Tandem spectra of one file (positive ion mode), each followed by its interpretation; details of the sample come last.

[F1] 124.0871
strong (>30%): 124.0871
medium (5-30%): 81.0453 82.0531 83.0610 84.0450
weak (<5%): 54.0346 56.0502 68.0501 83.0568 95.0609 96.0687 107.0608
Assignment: Ion formula C6H10N3+; adduct and structure open. Estimated probability 0.98. Retention 7.6 min.
Assigned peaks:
  54.0346 = C3H4N+ (C3H6N2 lost)
  56.0502 = C3H6N+ (C3H4N2 lost)
  68.0501 = C4H6N+ (C2H4N2 lost)
  81.0453 = C4H5N2+ (C2H5N lost)
  83.0610 = C4H7N2+ (C2H3N lost)
  95.0609 = C5H7N2+ (CH3N lost)
  107.0608 = C6H7N2+ (NH3 lost)
  124.0871 = precursor

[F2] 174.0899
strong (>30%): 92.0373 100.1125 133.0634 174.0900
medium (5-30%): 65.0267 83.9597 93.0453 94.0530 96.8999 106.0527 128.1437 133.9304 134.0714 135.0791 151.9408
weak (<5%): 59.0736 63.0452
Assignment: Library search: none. No confident formula. Fragments with one fitting formula: 134.0714 C7H8N3+. Retention 7.4 min.

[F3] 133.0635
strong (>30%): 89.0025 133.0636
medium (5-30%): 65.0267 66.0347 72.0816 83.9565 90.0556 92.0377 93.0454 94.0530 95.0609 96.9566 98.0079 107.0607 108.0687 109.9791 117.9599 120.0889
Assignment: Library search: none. No confident formula. Fragments with one fitting formula: 95.0609 C5H7N2+. Retention 7.6 min.

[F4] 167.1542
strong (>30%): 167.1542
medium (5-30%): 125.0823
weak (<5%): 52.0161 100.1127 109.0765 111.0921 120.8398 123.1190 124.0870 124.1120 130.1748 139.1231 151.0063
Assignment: Best ion formula, uncertain: C10H19N2+. A better scan would help confirm this. Retention 7.4 min.

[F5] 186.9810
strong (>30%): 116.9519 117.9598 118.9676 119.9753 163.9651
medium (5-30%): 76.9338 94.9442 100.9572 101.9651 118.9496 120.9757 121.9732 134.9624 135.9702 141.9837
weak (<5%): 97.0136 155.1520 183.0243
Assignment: Likely inorganic or metal-containing ion. Estimated probability 0.80. Retention 7.5 min.

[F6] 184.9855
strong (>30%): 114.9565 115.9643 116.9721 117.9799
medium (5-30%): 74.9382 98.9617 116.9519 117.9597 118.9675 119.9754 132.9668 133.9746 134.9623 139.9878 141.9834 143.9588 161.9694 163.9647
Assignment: Likely inorganic or metal-containing ion. A better scan would help confirm this. Estimated probability 0.78. Retention 7.4 min.

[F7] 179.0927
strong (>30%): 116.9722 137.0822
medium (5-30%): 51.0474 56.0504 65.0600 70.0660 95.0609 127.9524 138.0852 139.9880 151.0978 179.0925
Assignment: Ion C8H11N4O+, likely [M+H]+ of C8H10N4O; structure open. A better scan would help confirm this. Estimated probability 0.79. Retention 7.6 min.
Assigned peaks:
  56.0504 = C3H6N+
  70.0660 = C4H8N+
  95.0609 = C5H7N2+ (C3H4N2O lost)
  137.0822 = C6H9N4+ (C2H2O lost)
  151.0978 = C7H11N4+ (CO lost)
  179.0925 = precursor

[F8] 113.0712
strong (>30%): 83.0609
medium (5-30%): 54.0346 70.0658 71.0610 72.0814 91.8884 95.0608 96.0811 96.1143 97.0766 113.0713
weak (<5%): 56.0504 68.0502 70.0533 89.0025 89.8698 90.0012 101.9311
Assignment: Ion C5H9N2O+, likely [M+H]+ of C5H8N2O; structure open. Estimated probability 0.75. Retention 7.5 min.
Assigned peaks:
  54.0346 = C3H4N+ (C2H5NO lost)
  56.0504 = C3H6N+ (C2H3NO lost)
  68.0502 = C4H6N+ (CH3NO lost)
  70.0658 = C4H8N+ (HNCO lost)
  71.0610 = C3H7N2+ (C2H2O lost)
  83.0609 = C4H7N2+ (CH2O lost)
  95.0608 = C5H7N2+ (H2O lost)
  113.0713 = precursor

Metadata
Organism or sample type: Homo sapiens
MS platform: Q Exactive
Study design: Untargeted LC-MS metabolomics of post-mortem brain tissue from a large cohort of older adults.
Material: brain tissue
Project: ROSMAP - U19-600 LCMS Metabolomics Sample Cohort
Tags: brain
Accession: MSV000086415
